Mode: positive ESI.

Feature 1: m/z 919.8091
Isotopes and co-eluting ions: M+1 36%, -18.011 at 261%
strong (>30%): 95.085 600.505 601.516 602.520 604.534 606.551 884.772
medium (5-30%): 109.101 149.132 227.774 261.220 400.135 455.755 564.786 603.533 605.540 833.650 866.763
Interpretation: Best ion formula, uncertain: C57H108NO7+. What was isolated is the M+1 isotope of that ion. It comes off at 97 s. Collision energy 35.

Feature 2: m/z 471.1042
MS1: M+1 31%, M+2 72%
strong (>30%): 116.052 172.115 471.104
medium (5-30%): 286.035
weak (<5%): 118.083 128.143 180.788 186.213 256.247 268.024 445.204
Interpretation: Reads as aluminium adduct ion (AlC17H25O12Na+). It comes off at 98 s. Collision energy 35.

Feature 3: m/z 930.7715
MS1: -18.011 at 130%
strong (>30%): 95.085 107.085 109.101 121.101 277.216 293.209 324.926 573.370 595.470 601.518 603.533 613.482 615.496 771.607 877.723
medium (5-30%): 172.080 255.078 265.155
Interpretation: Best ion formula, uncertain: C57H104NO8+. This scan alone may not settle the call. It comes off at 98 s. Collision energy 35.
Peaks:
877.723 C57H97O6+ (loss of 2 H2O + NH3)
615.496 C39H67O5+
613.482 C39H65O5+
603.533 C39H71O4+
601.518 C39H69O4+
293.209 C18H29O3+
277.216 C18H29O2+
121.101 C9H13+
109.101 C8H13+
107.085 C8H11+
95.085 C7H11+

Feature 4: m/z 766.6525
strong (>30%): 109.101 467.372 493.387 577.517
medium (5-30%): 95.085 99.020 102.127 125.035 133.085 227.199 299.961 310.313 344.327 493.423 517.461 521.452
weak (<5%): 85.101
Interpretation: Best ion formula, uncertain: C46H88NO7+. It comes off at 98 s. Collision energy 35.
Peaks:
577.517 C37H69O4+
521.452 C33H61O4+
517.461 C34H61O3+
493.423 C31H57O4+
493.387 C30H53O5+
467.372 C28H51O5+
227.199 C14H27O2+
109.101 C8H13+
95.085 C7H11+
85.101 C6H13+

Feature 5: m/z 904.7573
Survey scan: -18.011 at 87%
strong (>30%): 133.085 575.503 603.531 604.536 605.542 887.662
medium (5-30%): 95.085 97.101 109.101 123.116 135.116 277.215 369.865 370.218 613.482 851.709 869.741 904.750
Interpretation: Best ion formula, uncertain: C55H102NO8+. This scan alone may not settle the call. It comes off at 98 s. Collision energy 35.

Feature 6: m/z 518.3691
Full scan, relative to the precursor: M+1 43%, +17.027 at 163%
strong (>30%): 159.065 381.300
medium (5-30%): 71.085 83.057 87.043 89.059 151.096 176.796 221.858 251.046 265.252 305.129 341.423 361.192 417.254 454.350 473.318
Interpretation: Ion formula C27H52NO8+; adduct and structure open. This scan alone may not settle the call. It comes off at 98 s. Collision energy 35.

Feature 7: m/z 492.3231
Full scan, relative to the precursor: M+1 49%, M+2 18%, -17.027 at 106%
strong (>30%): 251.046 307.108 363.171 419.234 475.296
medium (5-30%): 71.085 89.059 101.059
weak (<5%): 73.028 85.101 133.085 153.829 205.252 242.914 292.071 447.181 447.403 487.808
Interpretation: [M+NH4]+ of C28H43O4P; best candidate, uncertain: bis(2,4-ditert-butylphenyl) hydrogen phosphate, CC(C)(C)c1ccc(OP(=O)(O)Oc2ccc(C(C)(C)C)cc2C(C)(C)C)c(C(C)(C)C)c1. Likely class: Organic phosphoric acids and derivatives. It comes off at 100 s. Collision energy 35.
Candidates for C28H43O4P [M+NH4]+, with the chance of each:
bis(2,4-ditert-butylphenyl) hydrogen phosphate, CC(C)(C)c1ccc(OP(=O)(O)Oc2ccc(C(C)(C)C)cc2C(C)(C)C)c(C(C)(C)C)c1: 0.62
bis(2,6-ditert-butylphenyl) hydrogen phosphate, CC(C)(C)c1cccc(C(C)(C)C)c1OP(=O)(O)Oc1c(C(C)(C)C)cccc1C(C)(C)C: 0.04
bis(3,5-ditert-butylphenyl) hydrogen phosphate, CC(C)(C)c1cc(OP(=O)(O)Oc2cc(C(C)(C)C)cc(C(C)(C)C)c2)cc(C(C)(C)C)c1: 0.03
other: 0.31
Peaks:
475.296 C28H44O4P+ (loss of NH3)
419.234 C24H36O4P+ (loss of C4H11N)
363.171 C20H28O4P+
307.108 C16H20O4P+
251.046 C12H12O4P+
85.101 C6H13+
71.085 C5H11+

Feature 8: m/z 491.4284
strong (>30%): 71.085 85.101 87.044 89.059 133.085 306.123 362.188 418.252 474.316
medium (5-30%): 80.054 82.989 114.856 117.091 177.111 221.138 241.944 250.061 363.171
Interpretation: Tentatively 2-[2-[2-[2-(2-octadecoxyethoxy)ethoxy]ethoxy]ethoxy]ethanol, CCCCCCCCCCCCCCCCCCOCCOCCOCCOCCOCCO or a related isomer (C28H58O6, [M+H]+). The spectrum may be mixed. It comes off at 101 s. Collision energy 35.

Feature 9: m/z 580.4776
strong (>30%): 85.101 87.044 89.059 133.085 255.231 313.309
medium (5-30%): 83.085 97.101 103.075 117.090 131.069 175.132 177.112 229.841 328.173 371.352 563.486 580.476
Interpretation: Best ion formula, uncertain: C31H66NO8+. The spectrum may be mixed. It comes off at 101 s. Collision energy 35.
Candidates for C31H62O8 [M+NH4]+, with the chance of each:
CCCCCCCCCCCCCCCCOCCOCCOCCOCCOCCOCCOCC1CO1 (in silico): 0.08
CCCCCCCCCCCCCCCCOCCOCCOCC1COCCOCCOCCOCCO1 (in silico): 0.07
other: 0.85
Peaks:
580.476 C31H66NO8+ (precursor)
313.309 C20H41O2+
255.231 C16H31O2+
175.132 C9H19O3+
131.069 C6H11O3+
117.090 C6H13O2+
103.075 C5H11O2+
97.101 C7H13+
87.044 C4H7O2+
85.101 C6H13+
83.085 C6H11+

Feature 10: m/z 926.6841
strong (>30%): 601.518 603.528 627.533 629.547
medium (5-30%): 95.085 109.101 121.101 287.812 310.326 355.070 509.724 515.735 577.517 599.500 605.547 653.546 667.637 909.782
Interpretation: Best ion formula, uncertain: C52H97NO10P+. This scan alone may not settle the call. It comes off at 101 s. Collision energy 35.
Peaks:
667.637 C46H83O2+
629.547 C41H73O4+
627.533 C41H71O4+
605.547 C39H73O4+
601.518 C39H69O4+
599.500 C39H67O4+
577.517 C37H69O4+
121.101 C9H13+
109.101 C8H13+
95.085 C7H11+

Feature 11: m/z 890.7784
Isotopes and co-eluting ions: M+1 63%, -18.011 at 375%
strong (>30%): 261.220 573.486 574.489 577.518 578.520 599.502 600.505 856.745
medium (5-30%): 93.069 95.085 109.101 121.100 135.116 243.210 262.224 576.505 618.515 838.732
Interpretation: Ion formula C55H104NO7+; adduct and structure open. It comes off at 102 s. Collision energy 35.

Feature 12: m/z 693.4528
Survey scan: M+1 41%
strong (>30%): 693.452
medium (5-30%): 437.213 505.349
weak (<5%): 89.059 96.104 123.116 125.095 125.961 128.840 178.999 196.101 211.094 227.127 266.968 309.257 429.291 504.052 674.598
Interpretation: Best ion formula, uncertain: C37H66NaO10+. It comes off at 102 s. Collision energy 35.
Peaks:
693.452 C37H66NaO10+ (precursor)
437.213 C21H34NaO8+
309.257 C23H33+
227.127 C12H19O4+
211.094 C9H16NaO4+
125.095 C8H13O+
123.116 C9H15+

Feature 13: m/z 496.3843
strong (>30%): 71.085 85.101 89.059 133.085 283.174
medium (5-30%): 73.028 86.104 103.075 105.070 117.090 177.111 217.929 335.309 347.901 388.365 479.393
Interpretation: Likely formula C25H50O8 ([M+NH4]+, ion C25H54NO8+). It comes off at 102 s. Collision energy 35.
Candidates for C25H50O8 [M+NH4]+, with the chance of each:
CCCCCCCCCCCCC(=O)OCCOCCOCCOCCOCCOCCO (in silico): 0.16
CCCCCCCCCCCCOCCOCCOCCOCCOCCOCCC(=O)O: 0.07
other: 0.77
Peaks:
283.174 C12H27O7+
177.111 C8H17O4+
133.085 C6H13O3+
117.090 C6H13O2+
105.070 C8H9+
103.075 C5H11O2+
89.059 C4H9O2+
85.101 C6H13+
73.028 C3H5O2+
71.085 C5H11+

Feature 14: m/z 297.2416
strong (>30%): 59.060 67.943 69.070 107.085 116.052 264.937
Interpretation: Best ion formula, uncertain: C18H33O3+. Much of the strong signal is not assigned to this ion. It comes off at 102 s. Collision energy 35.

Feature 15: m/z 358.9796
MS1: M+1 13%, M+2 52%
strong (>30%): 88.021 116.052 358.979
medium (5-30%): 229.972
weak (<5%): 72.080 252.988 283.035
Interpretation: Reads as aluminium adduct ion (AlC15H8O7S+). It comes off at 102 s. Collision energy 35.

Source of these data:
Sample origin: Homo sapiens
Mass spectrometer: Obitrap ID-X Tribrid
Time: 2-10 days (fresh, pre-placement)
Decomposition stage: Fresh
Material: tibial bone
Clinical group: deceased body donor
Method: HILIC, positive ESI, metabolomics
Project: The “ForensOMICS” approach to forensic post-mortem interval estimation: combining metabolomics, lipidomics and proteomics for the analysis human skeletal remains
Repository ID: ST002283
